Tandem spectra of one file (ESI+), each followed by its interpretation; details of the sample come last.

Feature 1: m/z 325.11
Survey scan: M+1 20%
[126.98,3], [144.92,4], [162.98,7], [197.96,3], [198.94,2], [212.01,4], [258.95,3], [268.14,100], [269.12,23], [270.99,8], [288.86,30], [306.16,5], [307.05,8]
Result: Best ion formula, uncertain: C12H21O10+. The call may need more than this one scan. Observed at 14.6 min. CE 35.

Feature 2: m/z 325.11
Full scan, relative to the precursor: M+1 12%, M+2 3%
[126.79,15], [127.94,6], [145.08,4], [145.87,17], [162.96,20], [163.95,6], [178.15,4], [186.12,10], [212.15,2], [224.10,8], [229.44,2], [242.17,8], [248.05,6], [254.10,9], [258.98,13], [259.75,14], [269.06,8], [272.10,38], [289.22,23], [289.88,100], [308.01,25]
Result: Best ion formula, uncertain: C12H21O10+. The call may need more than this one scan. Observed at 13.3 min. CE 35.

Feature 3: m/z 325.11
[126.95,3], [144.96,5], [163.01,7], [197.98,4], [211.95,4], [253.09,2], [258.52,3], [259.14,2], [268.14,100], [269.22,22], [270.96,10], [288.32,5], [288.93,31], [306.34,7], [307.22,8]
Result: Best ion formula, uncertain: C12H21O10+. The call may need more than this one scan. Observed at 14.7 min. CE 35.

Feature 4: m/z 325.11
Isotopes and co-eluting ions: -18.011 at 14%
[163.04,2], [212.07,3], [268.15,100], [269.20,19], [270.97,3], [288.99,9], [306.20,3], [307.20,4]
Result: Best ion formula, uncertain: C12H21O10+. The call may need more than this one scan. Observed at 16.9 min. CE 35.

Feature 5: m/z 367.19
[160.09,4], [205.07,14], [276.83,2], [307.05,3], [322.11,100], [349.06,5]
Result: Best ion formula, uncertain: C18H27N2O6+. The call may need more than this one scan. Observed at 14.7 min. CE 35.

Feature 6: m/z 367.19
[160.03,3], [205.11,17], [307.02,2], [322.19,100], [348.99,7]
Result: Best ion formula, uncertain: C18H27N2O6+. The call may need more than this one scan. Observed at 14.8 min. CE 35.

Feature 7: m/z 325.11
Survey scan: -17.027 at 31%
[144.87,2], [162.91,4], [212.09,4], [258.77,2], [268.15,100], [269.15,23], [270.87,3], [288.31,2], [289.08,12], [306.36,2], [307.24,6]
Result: Best ion formula, uncertain: C12H21O10+. The call may need more than this one scan. Observed at 15.1 min. CE 35.

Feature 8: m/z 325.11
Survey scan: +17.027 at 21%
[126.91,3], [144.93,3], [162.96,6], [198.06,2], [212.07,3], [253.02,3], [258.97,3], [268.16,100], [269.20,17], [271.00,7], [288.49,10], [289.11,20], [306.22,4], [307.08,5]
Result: Best ion formula, uncertain: C12H21O10+. The call may need more than this one scan. Observed at 15.8 min. CE 35.

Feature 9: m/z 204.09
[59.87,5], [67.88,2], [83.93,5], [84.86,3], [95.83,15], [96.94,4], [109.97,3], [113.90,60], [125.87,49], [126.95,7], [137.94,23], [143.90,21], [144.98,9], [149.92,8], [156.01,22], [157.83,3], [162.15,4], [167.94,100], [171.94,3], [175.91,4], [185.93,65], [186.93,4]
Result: Best ion formula, uncertain: C8H14NO5+. The call may need more than this one scan. Observed at 17.5 min. CE 35.

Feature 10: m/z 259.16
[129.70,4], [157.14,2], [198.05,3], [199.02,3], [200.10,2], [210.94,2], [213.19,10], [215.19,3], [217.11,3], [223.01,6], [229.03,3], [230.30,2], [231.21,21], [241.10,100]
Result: Best ion formula, uncertain: C12H23N2O4+. The call may need more than this one scan. Observed at 13.8 min. CE 35.

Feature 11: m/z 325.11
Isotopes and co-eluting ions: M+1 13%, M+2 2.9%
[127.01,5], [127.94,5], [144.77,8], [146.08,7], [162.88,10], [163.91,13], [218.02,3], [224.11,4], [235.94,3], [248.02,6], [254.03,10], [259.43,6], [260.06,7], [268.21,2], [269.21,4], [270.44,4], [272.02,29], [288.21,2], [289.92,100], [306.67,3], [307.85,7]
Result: Best ion formula, uncertain: C12H21O10+. The call may need more than this one scan. Observed at 13.1 min. CE 35.

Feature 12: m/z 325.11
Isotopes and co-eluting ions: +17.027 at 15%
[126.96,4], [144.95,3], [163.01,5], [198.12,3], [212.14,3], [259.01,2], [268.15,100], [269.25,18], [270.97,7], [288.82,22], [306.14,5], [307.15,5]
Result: Best ion formula, uncertain: C12H21O10+. The call may need more than this one scan. Observed at 15.9 min. CE 35.

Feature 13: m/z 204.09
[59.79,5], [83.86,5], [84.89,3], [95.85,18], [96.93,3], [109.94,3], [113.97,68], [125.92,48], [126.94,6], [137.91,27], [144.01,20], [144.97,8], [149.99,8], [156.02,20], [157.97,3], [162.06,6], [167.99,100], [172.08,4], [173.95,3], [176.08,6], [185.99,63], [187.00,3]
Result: Best ion formula, uncertain: C8H14NO5+. The call may need more than this one scan. Observed at 17.1 min. CE 35.

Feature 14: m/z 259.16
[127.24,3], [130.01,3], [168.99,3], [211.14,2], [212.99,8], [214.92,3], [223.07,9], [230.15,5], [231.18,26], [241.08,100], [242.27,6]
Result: Best ion formula, uncertain: C12H23N2O4+. The call may need more than this one scan. Observed at 13.7 min. CE 35.

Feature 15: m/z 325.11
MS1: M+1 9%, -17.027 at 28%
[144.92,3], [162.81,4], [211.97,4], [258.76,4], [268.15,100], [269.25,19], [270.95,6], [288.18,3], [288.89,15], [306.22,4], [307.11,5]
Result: Best ion formula, uncertain: C12H21O10+. The call may need more than this one scan. Observed at 15.2 min. CE 35.

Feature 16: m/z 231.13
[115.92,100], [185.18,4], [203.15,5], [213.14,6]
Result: Best ion formula, uncertain: C10H19N2O4+. The call may need more than this one scan. Observed at 13.4 min. CE 35.

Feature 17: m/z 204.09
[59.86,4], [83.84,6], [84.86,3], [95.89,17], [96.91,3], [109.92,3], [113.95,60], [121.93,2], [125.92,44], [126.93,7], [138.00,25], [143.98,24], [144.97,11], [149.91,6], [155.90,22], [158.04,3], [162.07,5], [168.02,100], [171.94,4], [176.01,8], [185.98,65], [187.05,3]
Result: Best ion formula, uncertain: C8H14NO5+. The call may need more than this one scan. Observed at 16.4 min. CE 35.

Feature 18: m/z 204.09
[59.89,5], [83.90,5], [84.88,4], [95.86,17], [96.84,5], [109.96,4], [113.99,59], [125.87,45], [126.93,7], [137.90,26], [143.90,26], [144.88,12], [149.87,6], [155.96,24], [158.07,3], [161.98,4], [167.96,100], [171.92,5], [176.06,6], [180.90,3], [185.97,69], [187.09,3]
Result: Best ion formula, uncertain: C8H14NO5+. The call may need more than this one scan. Observed at 16.3 min. CE 35.

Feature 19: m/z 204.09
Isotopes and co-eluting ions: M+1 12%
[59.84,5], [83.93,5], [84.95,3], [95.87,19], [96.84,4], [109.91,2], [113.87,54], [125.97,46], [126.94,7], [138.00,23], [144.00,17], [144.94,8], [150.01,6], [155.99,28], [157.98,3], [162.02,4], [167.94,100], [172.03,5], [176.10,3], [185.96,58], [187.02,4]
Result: Best ion formula, uncertain: C8H14NO5+. The call may need more than this one scan. Observed at 17.7 min. CE 35.

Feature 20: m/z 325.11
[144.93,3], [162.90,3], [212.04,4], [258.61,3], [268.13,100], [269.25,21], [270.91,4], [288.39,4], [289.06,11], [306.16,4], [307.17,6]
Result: Best ion formula, uncertain: C12H21O10+. The call may need more than this one scan. Observed at 17.2 min. CE 35.

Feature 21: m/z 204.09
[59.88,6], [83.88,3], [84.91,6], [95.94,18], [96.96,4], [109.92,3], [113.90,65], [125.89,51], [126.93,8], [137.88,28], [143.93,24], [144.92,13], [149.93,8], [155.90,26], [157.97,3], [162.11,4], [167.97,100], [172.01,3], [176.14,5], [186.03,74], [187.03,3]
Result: Best ion formula, uncertain: C8H14NO5+. The call may need more than this one scan. Observed at 17.0 min. CE 35.

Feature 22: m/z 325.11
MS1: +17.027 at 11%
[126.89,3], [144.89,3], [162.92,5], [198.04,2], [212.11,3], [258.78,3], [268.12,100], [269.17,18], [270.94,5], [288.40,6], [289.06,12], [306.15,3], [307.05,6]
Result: Best ion formula, uncertain: C12H21O10+. The call may need more than this one scan. Estimated probability 0.73. Observed at 16.5 min. CE 35.

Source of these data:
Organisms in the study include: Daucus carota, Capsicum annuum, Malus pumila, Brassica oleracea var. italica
MS platform: LTQ-FT (Thermo Fisher Scientific)
Sample metadata: isolate: KDRI2022_SE62_KP010; tissue: peeled fruit; organism: Citrus unshiu
Title: LC-MS analysis of 15 vegetables and fruits
Accession: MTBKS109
